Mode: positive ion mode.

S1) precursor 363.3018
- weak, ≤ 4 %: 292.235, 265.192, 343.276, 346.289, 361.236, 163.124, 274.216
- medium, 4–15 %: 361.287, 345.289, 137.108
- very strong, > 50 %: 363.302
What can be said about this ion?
Ion formula probably C22H39N2O2+. Observed at 5.9 min.

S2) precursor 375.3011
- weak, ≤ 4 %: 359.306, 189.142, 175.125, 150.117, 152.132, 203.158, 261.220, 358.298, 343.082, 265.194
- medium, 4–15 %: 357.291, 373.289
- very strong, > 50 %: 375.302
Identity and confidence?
Ion formula probably C23H39N2O2+. Observed at 6.0 min.

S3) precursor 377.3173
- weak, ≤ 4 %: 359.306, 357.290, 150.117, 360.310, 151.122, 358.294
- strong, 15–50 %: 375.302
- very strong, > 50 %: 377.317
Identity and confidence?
Ion formula probably C23H41N2O2+. Observed at 6.0 min.

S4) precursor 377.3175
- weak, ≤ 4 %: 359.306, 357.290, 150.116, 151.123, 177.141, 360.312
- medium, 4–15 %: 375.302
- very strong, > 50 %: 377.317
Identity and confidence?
Ion formula probably C23H41N2O2+. Observed at 6.1 min.

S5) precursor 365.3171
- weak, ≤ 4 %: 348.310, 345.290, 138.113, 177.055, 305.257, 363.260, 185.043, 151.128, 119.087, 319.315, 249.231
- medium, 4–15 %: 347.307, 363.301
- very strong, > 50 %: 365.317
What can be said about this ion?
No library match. Tentative formulas, best first: C22H41N2O2+ (50% of fragment height). Top candidate: [M+H]+ of C22H40N2O2. If C22H41N2O2+: main product ions: 347.307 C22H39N2O+, 319.315 C21H39N2+. Losses from the precursor: H2O to 347.307. Observed at 6.1 min.

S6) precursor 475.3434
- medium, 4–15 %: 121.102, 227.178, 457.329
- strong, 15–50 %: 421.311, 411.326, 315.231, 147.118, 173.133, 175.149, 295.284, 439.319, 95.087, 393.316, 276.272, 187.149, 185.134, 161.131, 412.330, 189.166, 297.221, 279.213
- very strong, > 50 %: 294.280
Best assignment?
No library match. Formula: undetermined. Small ions: 173.133 C13H17+, 147.118 C11H15+, 121.102 C9H13+, 95.087 C7H11+. Observed at 6.1 min.

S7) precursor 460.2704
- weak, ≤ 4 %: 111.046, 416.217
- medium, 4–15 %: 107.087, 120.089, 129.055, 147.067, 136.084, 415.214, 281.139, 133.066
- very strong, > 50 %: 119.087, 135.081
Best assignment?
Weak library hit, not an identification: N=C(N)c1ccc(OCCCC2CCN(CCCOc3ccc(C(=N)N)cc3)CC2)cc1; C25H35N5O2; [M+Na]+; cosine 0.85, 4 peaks. Formula: undetermined. Small ions: 119.087 C9H11+, 107.087 C8H11+. Observed at 6.3 min.

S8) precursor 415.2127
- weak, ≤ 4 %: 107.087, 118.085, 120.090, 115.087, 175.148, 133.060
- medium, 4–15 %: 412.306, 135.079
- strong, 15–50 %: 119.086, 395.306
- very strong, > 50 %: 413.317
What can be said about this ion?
Ion formula probably C24H31O6+. Some main peaks are unassigned, so the spectrum may be mixed. Observed at 6.4 min.

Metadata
Source given for the study: food metagenome
MS platform: maXis
Preparation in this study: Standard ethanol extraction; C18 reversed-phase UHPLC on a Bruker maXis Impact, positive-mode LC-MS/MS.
This injection: material: Truffle & Salt; extract: ethanol; method: C18 RP-UHPLC, positive mode, maXis Impact
Project: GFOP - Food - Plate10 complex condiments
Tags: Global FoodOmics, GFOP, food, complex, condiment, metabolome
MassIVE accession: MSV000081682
